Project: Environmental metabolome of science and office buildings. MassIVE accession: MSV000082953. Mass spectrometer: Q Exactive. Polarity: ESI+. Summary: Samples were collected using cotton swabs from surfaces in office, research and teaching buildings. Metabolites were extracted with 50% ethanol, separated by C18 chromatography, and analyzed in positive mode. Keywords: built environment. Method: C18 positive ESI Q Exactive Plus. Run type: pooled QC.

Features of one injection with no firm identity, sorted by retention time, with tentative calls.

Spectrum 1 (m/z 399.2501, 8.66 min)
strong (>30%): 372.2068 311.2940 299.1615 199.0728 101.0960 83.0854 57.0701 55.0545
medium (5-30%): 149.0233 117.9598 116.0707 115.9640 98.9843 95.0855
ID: Fragments: 199.0728 C6H16O5P+, 57.0701 C4H9+. [M+H]+ of C18H39O7P; a weak lead is Tri(butoxyethyl)phosphate, CCCCOCCOP(=O)(OCCOCCCC)OCCOCCCC or something close to it.
Possible structures for C18H39O7P [M+H]+ (probability): Tri(butoxyethyl)phosphate, CCCCOCCOP(=O)(OCCOCCCC)OCCOCCCC 0.42; other 0.58

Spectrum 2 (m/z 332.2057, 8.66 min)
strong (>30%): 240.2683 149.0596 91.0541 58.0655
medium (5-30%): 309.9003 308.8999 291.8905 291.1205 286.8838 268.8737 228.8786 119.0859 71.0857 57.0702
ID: Low-mass fragments fit 119.0859 C9H11+, 91.0541 C7H7+, 71.0857 C5H11+, 58.0655 C3H8N+, 57.0702 C4H9+. Possible markers: 91.0541 (benzyl or tropylium).

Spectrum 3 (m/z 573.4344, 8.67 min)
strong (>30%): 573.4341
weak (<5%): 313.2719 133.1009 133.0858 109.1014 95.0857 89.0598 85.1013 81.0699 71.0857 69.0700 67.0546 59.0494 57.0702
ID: Best ion formula, uncertain: C30H62NaO8+. Another ion of the same compound would help confirm this.

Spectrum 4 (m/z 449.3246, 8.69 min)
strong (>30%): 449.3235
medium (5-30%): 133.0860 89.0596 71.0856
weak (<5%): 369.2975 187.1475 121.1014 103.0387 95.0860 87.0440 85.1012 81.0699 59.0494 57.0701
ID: Likely formula C25H46O5 ([M+Na]+, ion C25H46NaO5+).

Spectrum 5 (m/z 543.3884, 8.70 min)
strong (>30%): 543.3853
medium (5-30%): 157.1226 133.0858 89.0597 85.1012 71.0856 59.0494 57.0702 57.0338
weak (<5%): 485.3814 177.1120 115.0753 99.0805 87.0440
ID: Likely formula C28H56O8 ([M+Na]+, ion C28H56NaO8+). This scan alone may not settle the call.

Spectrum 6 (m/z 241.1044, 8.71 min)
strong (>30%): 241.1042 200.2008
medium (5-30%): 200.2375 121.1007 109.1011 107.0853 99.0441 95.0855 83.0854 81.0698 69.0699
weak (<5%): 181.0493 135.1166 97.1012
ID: Best ion formula, uncertain: C10H18NaO5+.

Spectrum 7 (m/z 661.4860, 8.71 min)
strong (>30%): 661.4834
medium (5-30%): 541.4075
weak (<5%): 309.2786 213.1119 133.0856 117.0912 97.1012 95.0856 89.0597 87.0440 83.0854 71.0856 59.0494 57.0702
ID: Main product ions: 541.4075 C29H58NaO7+, 71.0856 C5H11+, 59.0494 C3H7O+, 57.0702 C4H9+. Best ion formula, uncertain: C34H70NaO10+.

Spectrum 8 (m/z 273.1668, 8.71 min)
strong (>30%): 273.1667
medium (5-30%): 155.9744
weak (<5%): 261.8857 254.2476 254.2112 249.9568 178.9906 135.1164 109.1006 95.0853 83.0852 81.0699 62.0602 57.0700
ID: Low-mass fragments fit 135.1164 C10H15+, 109.1006 C8H13+, 83.0852 C6H11+, 81.0699 C6H9+, 57.0700 C4H9+.

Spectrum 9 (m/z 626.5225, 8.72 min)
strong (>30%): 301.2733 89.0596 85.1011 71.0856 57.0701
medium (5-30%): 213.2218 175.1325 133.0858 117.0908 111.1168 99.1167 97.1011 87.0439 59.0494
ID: [M+NH4]+ of C33H68O9; a weak lead is CCCCCCCCCCCCCCOCC(C)OCC(C)OCC(C)OCCOCCOCCOCCOCCO or something close to it. Class: Organooxygen compounds.

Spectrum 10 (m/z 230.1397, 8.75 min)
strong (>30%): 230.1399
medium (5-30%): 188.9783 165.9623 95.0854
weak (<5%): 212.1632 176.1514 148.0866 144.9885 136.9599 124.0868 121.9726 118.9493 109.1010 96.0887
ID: Best ion formula, uncertain: C12H16N5+. This spectrum alone may not be enough to confirm it.

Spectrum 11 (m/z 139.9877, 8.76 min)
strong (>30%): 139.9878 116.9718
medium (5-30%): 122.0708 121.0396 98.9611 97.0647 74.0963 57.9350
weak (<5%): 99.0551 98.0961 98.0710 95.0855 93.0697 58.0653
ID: Likely nickel adduct ion: NiC4H6N2+.

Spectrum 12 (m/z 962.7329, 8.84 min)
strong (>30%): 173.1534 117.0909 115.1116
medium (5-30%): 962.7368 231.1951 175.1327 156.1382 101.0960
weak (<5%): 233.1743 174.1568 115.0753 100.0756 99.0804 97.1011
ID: Best ion formula, uncertain: C49H104NO16+.
Possible structures for C49H100O16 [M+NH4]+ (probability): CCCCOCC(C)OCC(C)OCC(C)OCC(C)OCC(C)OCC(C)OCC(C)OCC(C)OCC(C)OCC(C)OCC(C)OCC(C)OCC(C)OCC(C)OCC(C)O (in silico) 0.13; other 0.87

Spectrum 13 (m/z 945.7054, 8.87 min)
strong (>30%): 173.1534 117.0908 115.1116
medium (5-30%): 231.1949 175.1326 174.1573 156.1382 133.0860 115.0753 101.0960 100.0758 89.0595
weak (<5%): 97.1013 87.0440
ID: Low-mass fragments fit 173.1534 C10H21O2+, 117.0908 C6H13O2+, 115.1116 C7H15O+, 101.0960 C6H13O+, 89.0595 C4H9O2+.

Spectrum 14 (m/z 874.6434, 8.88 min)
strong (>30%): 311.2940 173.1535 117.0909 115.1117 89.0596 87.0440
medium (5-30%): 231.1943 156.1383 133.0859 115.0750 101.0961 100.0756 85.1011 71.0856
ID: Main product ions: 311.2940 C20H39O2+, 173.1535 C10H21O2+, 115.1117 C7H15O+. Best ion formula, uncertain: C44H92NO15+.
Possible structures for C44H88O15 [M+NH4]+ (probability): CCCCCCCCCCCCCCCCCC(=O)OCCOCCOCCOCCOCCOCCOCCOCCOCCOCCOCCOCCOCCO (in silico) 0.20; other 0.80

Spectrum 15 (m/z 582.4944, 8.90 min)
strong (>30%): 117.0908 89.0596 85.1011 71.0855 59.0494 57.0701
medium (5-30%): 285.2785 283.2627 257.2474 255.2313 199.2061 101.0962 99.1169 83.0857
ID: [M+NH4]+ of C31H64O8; a weak lead is CCCCCCCCCCCCOCC(C)OCC(C)OCC(C)OCC(C)OCC(C)OCCOCCO or something close to it.
Possible structures for C31H64O8 [M+NH4]+ (probability): CCCCCCCCCCOCC(C)OCC(C)OCC(C)OCC(C)OCC(C)OCC(C)OCC(C)O (in silico) 0.11; CCCCCCCCCCCCOCC(C)OCC(C)OCC(C)OCC(C)OCC(C)OCCOCCO 0.06; CCCCCCCCCCCCCOCC(C)OCC(C)OCC(C)OCC(C)OCCOCCOCCO 0.05; other 0.78
